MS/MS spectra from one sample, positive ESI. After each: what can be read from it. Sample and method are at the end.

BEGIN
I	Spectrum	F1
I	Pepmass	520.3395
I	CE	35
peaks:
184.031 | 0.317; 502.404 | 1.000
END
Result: Ion formula probably C26H51NO7P+. Much of the strong signal is not assigned to this ion. Observed at 85.0 min.

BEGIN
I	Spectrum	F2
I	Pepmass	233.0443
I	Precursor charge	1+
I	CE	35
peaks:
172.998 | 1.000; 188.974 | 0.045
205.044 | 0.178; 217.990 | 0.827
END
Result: Reads as inorganic or metal-containing ion. This scan alone may not settle the call. Estimated probability 0.78. Observed at 85.8 min.

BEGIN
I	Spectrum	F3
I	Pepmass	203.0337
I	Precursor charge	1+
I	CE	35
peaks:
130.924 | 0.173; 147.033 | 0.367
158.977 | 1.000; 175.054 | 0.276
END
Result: Reads as inorganic or metal-containing ion. This scan alone may not settle the call. Estimated probability 0.78. Observed at 86.7 min.

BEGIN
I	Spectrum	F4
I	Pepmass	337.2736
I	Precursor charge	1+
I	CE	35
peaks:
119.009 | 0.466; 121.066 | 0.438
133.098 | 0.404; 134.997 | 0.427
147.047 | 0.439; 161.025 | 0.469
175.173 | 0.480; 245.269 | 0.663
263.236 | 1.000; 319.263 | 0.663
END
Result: Composition C21H37O3+; not identified further. Much of the strong signal is not assigned to this ion. Observed at 85.6 min.

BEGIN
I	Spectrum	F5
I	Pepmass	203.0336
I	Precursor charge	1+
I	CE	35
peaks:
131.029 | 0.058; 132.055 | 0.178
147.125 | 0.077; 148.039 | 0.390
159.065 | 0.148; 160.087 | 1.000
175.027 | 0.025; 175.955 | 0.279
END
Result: Composition C11H7O4+; not identified further. This scan alone may not settle the call. Much of the strong signal is not assigned to this ion. Observed at 87.0 min.

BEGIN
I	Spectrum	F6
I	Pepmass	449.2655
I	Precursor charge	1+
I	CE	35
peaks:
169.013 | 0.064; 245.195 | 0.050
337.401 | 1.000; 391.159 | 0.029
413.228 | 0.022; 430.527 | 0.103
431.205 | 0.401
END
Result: Ion formula probably C22H42O7P+. This scan alone may not settle the call. Much of the strong signal is not assigned to this ion. Observed at 84.8 min.

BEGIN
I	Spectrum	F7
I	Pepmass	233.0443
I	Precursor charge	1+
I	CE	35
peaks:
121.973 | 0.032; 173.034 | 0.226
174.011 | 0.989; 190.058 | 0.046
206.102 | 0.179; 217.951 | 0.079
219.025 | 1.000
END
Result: Reads as inorganic or metal-containing ion. This scan alone may not settle the call. Estimated probability 0.78. Observed at 86.0 min.

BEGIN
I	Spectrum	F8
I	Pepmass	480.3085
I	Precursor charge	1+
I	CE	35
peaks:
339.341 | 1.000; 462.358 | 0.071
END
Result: Ion formula probably C23H47NO7P+. This scan alone may not settle the call. Much of the strong signal is not assigned to this ion. Observed at 84.6 min.

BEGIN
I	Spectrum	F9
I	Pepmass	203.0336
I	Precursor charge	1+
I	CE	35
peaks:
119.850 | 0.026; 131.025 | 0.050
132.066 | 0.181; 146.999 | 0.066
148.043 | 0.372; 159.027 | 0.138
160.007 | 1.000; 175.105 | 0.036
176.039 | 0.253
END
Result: Ion formula probably C11H7O4+. This scan alone may not settle the call. Much of the strong signal is not assigned to this ion. Observed at 87.1 min.

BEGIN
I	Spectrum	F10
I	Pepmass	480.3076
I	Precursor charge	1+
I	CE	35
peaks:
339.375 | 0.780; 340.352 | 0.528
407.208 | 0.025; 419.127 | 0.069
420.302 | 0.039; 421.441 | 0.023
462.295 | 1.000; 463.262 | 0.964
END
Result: Composition C23H47NO7P+; not identified further. This scan alone may not settle the call. Much of the strong signal is not assigned to this ion. Observed at 86.1 min.

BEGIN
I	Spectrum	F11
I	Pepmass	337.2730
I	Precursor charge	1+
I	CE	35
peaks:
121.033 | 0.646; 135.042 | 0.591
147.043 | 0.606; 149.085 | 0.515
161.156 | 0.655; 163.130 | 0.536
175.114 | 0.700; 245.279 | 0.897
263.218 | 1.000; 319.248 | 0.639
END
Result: Ion formula probably C21H37O3+. This scan alone may not settle the call. Much of the strong signal is not assigned to this ion. Observed at 85.0 min.

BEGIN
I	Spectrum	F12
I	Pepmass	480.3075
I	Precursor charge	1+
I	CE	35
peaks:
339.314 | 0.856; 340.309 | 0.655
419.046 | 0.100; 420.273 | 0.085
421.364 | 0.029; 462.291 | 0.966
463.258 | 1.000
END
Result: Composition C23H47NO7P+; not identified further. This scan alone may not settle the call. Observed at 86.2 min.

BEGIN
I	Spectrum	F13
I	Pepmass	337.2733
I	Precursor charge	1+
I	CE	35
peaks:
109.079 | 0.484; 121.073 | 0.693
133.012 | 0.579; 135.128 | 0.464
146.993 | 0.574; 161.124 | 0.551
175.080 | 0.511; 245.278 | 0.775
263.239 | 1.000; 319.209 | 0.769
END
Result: Ion formula probably C21H37O3+. This scan alone may not settle the call. Much of the strong signal is not assigned to this ion. Observed at 84.5 min.

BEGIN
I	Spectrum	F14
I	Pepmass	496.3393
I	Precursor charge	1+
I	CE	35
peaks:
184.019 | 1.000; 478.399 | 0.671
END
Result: Ion formula probably C24H51NO7P+. This scan alone may not settle the call. Much of the strong signal is not assigned to this ion. Observed at 86.7 min.

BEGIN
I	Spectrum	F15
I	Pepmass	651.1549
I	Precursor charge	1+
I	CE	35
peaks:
271.149 | 1.000 [C21H19+]; 313.250 | 0.021
433.298 | 0.047; 475.209 | 0.047
519.163 | 0.557; 565.061 | 0.051
632.503 | 0.023; 633.602 | 0.038
END
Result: Composition C29H31O17+; not identified further. This scan alone may not settle the call. Estimated probability 0.98. Observed at 85.1 min.

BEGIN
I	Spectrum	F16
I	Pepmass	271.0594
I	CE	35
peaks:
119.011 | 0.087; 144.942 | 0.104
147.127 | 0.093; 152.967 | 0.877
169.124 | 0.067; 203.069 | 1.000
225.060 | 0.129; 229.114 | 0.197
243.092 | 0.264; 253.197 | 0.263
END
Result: Ion formula probably C15H11O5+. This scan alone may not settle the call. Much of the strong signal is not assigned to this ion. Observed at 86.4 min.

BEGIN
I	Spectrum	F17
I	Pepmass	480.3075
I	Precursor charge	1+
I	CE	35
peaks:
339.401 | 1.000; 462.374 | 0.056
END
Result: Ion formula probably C23H47NO7P+. This scan alone may not settle the call. Much of the strong signal is not assigned to this ion. Observed at 84.7 min.

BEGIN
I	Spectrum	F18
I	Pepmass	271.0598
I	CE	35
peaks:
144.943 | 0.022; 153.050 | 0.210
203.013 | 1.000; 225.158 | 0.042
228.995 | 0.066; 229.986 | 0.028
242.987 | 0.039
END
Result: Ion formula probably C15H11O5+. Estimated probability 0.71. Observed at 86.5 min.

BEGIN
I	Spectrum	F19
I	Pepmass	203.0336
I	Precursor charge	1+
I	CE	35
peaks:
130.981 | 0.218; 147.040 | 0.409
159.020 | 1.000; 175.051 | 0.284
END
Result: Ion formula probably C11H7O4+. This scan alone may not settle the call. Much of the strong signal is not assigned to this ion. Observed at 87.2 min.

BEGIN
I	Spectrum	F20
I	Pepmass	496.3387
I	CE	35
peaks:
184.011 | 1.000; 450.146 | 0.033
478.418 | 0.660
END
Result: Ion formula probably C24H51NO7P+. This scan alone may not settle the call. Much of the strong signal is not assigned to this ion. Observed at 86.6 min.

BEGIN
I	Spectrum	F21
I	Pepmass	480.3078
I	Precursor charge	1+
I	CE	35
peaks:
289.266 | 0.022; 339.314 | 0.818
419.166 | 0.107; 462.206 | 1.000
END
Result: Composition C23H47NO7P+; not identified further. This scan alone may not settle the call. Much of the strong signal is not assigned to this ion. Observed at 86.5 min.

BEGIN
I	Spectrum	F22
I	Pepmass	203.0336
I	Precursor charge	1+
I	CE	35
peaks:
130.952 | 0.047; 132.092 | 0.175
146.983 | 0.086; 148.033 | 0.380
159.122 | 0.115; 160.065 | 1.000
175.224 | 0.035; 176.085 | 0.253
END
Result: Ion formula probably C11H7O4+. This scan alone may not settle the call. Much of the strong signal is not assigned to this ion. Observed at 87.0 min.

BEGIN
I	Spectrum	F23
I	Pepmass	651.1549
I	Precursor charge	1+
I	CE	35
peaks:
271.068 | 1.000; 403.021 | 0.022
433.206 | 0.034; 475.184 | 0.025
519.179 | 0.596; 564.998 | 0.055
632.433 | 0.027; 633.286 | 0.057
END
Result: Composition C29H31O17+; not identified further. This scan alone may not settle the call. Observed at 85.0 min.

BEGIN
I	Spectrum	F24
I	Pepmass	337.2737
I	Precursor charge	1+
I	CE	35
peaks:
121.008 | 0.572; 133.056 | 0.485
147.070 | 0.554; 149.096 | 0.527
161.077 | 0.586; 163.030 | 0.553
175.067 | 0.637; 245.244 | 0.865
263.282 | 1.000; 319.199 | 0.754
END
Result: Composition C21H37O3+; not identified further. This scan alone may not settle the call. Much of the strong signal is not assigned to this ion. Observed at 85.6 min.

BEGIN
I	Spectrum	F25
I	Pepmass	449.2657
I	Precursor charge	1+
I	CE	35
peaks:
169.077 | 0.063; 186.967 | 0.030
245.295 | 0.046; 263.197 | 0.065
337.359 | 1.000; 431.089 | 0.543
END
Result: Ion formula probably C22H42O7P+. This scan alone may not settle the call. Much of the strong signal is not assigned to this ion. Observed at 84.9 min.

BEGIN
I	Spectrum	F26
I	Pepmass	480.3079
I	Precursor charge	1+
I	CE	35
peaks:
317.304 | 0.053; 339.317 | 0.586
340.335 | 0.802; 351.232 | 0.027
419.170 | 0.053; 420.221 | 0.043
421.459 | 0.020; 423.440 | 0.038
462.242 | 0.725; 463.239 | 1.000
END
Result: Composition C23H47NO7P+; not identified further. This scan alone may not settle the call. Much of the strong signal is not assigned to this ion. Observed at 86.3 min.

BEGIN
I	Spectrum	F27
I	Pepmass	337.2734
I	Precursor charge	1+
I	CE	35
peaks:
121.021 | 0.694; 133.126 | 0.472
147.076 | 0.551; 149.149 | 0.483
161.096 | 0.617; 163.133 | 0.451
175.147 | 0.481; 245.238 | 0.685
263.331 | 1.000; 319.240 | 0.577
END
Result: Ion formula probably C21H37O3+. Much of the strong signal is not assigned to this ion. Observed at 85.1 min.

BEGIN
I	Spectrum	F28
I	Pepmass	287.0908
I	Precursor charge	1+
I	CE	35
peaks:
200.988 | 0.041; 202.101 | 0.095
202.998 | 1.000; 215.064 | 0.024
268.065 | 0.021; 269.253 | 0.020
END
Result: Formula candidates: C16H15O5+ (score 0.81, explains 48%). If right, neutral C16H14O5, [M+H]+. Observed at 84.9 min.

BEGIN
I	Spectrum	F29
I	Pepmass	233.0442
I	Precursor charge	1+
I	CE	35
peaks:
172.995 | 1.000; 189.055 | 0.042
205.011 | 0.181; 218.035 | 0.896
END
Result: Reads as inorganic or metal-containing ion. This scan alone may not settle the call. Estimated probability 0.78. Observed at 85.9 min.

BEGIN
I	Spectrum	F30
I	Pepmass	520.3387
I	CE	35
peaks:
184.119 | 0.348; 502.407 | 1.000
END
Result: Ion formula probably C26H51NO7P+. This scan alone may not settle the call. Much of the strong signal is not assigned to this ion. Observed at 84.5 min.

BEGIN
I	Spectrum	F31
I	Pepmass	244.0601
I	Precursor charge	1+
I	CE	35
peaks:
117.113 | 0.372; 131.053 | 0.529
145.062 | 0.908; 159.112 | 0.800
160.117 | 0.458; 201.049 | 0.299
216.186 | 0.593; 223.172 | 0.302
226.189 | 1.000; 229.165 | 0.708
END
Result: Ion formula probably C13H10NO4+. Another ion of the same compound would help confirm this. Much of the strong signal is not assigned to this ion. Observed at 87.2 min.

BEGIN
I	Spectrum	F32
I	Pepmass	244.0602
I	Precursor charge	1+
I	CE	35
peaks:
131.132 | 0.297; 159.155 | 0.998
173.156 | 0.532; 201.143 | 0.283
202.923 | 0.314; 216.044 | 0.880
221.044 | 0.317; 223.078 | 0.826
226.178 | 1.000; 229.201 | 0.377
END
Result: Composition C13H10NO4+; not identified further. Another ion of the same compound would help confirm this. Much of the strong signal is not assigned to this ion. Observed at 86.8 min.

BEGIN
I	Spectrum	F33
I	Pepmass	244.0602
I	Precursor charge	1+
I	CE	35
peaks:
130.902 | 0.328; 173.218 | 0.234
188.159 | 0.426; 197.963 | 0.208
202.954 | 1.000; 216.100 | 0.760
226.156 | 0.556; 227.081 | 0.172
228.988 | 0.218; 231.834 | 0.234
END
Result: Ion formula probably C13H10NO4+. Another ion of the same compound would help confirm this. Much of the strong signal is not assigned to this ion. Observed at 86.7 min.

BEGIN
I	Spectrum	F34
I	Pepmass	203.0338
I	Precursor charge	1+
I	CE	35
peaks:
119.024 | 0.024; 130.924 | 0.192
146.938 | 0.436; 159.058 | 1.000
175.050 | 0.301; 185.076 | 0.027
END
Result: Ion formula probably C11H7O4+. This scan alone may not settle the call. Much of the strong signal is not assigned to this ion. Observed at 86.6 min.

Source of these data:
Listed for the study as a whole: Petroselinum crispum, blank sample
Instrument: LTQ-FT (Thermo Fisher Scientific)
Sample: organism: Petroselinum crispum; treatment: cultivation shelf grown, 34S labeled; cultivar: Paramount
Data set: LC-MS analysis of parsley
Accession: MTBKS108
